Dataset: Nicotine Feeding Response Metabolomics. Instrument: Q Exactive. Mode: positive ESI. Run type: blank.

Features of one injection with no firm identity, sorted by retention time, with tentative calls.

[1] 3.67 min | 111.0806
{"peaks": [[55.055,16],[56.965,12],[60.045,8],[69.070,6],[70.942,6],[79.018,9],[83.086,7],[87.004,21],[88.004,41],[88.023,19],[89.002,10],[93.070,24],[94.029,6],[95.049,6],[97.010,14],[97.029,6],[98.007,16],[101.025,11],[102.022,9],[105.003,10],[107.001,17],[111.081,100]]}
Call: Likely formula C7H10O ([M+H]+, ion C7H11O+).

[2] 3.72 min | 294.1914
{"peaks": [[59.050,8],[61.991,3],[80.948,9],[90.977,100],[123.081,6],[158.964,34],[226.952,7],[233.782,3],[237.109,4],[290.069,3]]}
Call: Reads as inorganic or metal-containing ion.

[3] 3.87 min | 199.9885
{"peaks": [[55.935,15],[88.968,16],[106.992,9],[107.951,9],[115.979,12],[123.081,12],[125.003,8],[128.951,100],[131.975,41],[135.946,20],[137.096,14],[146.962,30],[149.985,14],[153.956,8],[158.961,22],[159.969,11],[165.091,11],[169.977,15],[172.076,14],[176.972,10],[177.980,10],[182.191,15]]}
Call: Reads as inorganic or metal-containing ion.

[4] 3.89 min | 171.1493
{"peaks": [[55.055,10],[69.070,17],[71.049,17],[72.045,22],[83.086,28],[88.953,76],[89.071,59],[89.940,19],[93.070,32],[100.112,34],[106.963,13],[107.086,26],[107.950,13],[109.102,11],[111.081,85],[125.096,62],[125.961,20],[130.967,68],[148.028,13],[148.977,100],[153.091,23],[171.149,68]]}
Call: Tentative composition C9H19N2O+.
Assigned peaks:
- 171.149 = C9H19N2O+ (precursor)
- 125.096 = C8H13O+ (loss of CH6N2)
- 111.081 = C7H11O+ (loss of C2H8N2)
- 109.102 = C8H13+ (loss of CH6N2O)
- 107.086 = C8H11+ (loss of CH8N2O)
- 100.112 = C6H14N+ (loss of C3H5NO)
- 93.070 = C7H9+ (loss of C2H10N2O)
- 89.071 = C3H9N2O+ (loss of C6H10)
- 83.086 = C6H11+ (loss of C3H8N2O)
- 72.045 = C3H6NO+ (loss of C6H13N)
- 71.049 = C4H7O+
- 69.070 = C5H9+
- 55.055 = C4H7+
Chance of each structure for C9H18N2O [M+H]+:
- 1-Cyclohexyl-3-ethylurea, CCNC(=O)NC1CCCCC1 11%
- not listed 89%

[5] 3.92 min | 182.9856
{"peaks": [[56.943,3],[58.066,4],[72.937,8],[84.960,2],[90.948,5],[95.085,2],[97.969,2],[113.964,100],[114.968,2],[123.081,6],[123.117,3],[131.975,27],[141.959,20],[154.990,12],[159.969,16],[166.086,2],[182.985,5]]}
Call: Reads as inorganic or metal-containing ion.

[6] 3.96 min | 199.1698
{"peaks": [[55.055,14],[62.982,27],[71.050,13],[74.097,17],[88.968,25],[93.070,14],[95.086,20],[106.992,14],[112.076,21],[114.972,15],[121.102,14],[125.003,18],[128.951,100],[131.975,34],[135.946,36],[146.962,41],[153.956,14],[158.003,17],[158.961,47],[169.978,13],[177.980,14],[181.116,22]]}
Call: Likely formula C12H22O2 ([M+H]+, ion C12H23O2+). Much of the strong signal is not assigned to this ion.

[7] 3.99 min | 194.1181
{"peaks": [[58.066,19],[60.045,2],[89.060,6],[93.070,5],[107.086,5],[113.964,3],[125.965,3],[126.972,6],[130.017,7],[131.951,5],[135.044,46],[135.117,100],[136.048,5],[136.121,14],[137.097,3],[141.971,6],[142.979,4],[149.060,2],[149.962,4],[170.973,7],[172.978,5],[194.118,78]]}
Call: Tentative composition C11H16NO2+.
Assigned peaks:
- 194.118 = C11H16NO2+ (precursor)
- 135.117 = C10H15+ (loss of CHNO2)
- 135.044 = C8H7O2+ (loss of C3H9N)
- 107.086 = C8H11+ (loss of C3H5NO2)
- 93.070 = C7H9+
- 58.066 = C3H8N+
Chance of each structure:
- (3-carboxyphenyl)methyl-trimethylazanium, C[N+](C)(C)Cc1cccc(C(=O)O)c1 as [M]+ 30%
- (4-carboxyphenyl)methyl-trimethylazanium, C[N+](C)(C)Cc1ccc(C(=O)O)cc1 as [M]+ 17%
- 1,3-Benzodioxolylbutanamine, CCC(N)Cc1ccc2c(c1)OCO2 as [M+H]+ 7%
- not listed 46%

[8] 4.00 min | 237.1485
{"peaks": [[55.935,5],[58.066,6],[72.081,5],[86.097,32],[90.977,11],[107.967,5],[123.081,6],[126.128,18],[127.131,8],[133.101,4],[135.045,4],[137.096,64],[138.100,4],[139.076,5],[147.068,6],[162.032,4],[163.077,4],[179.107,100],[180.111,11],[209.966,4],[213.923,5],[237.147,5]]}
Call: Fragments with one fitting formula: 137.096 C9H13O+, 126.128 C8H16N+, 123.081 C8H11O+, 86.097 C5H12N+, 58.066 C3H8N+. Possible markers: 86.097 (leucine or isoleucine immonium).

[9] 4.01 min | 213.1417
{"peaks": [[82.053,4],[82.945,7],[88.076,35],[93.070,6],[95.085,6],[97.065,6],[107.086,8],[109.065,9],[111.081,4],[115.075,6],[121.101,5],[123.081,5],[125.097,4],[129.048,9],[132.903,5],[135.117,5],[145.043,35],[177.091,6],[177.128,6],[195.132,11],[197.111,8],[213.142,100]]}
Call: Mass differences fit H2O to 195.132. Fragments with one fitting formula: 135.117 C10H15+, 121.101 C9H13+, 107.086 C8H11+, 95.085 C7H11+, 93.070 C7H9+.

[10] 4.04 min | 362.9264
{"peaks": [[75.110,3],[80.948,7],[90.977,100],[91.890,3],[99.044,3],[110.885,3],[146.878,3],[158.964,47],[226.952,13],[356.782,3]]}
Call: Reads as inorganic or metal-containing ion.

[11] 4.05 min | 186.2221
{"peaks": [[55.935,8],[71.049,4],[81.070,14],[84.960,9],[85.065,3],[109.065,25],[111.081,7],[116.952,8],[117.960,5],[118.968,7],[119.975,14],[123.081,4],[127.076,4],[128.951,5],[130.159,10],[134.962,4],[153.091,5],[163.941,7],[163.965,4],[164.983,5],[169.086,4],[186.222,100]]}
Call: Tentative composition C12H28N+. A better scan would help confirm this.

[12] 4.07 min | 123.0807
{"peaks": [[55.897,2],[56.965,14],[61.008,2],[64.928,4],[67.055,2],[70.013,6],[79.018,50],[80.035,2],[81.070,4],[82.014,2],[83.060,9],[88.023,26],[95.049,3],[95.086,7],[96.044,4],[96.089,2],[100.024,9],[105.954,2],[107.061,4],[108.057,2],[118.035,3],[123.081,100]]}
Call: Likely formula C8H10O ([M+H]+, ion C8H11O+).

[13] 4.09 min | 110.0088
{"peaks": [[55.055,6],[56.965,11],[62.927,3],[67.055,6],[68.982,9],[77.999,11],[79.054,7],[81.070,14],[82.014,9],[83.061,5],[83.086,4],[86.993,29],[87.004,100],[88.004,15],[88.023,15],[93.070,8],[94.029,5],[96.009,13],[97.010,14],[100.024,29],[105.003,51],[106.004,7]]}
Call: Reads as magnesium adduct ion (MgC3H4NO2+).

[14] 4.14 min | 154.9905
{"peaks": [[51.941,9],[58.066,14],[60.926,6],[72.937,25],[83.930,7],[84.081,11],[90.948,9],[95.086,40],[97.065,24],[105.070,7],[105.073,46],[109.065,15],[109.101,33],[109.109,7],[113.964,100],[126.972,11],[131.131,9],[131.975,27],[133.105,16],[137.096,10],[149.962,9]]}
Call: Reads as iron adduct ion (FeC4H7N2O+).

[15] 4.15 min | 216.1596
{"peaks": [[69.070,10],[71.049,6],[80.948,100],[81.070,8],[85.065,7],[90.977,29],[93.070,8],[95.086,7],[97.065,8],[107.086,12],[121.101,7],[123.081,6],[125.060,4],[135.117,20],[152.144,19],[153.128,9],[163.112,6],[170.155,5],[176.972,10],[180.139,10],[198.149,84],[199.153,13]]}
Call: Composition C11H22NO3+; not identified further.
Assigned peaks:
- 198.149 = C11H20NO2+ (loss of H2O)
- 180.139 = C11H18NO+ (loss of 2 H2O)
- 170.155 = C10H20NO+ (loss of CH2O2)
- 163.112 = C11H15O+ (loss of 2 H2O + NH3)
- 153.128 = C10H17O+ (loss of CH5NO2)
- 152.144 = C10H18N+ (loss of CH2O2 + H2O)
- 135.117 = C10H15+ (loss of CH7NO3)
- 123.081 = C8H11O+ (loss of C3H11NO2)
- 121.101 = C9H13+ (loss of C2H9NO3)
- 107.086 = C8H11+
- 97.065 = C6H9O+
- 95.086 = C7H11+
- 93.070 = C7H9+
- 85.065 = C5H9O+
- 81.070 = C6H9+
- 71.049 = C4H7O+
- 69.070 = C5H9+
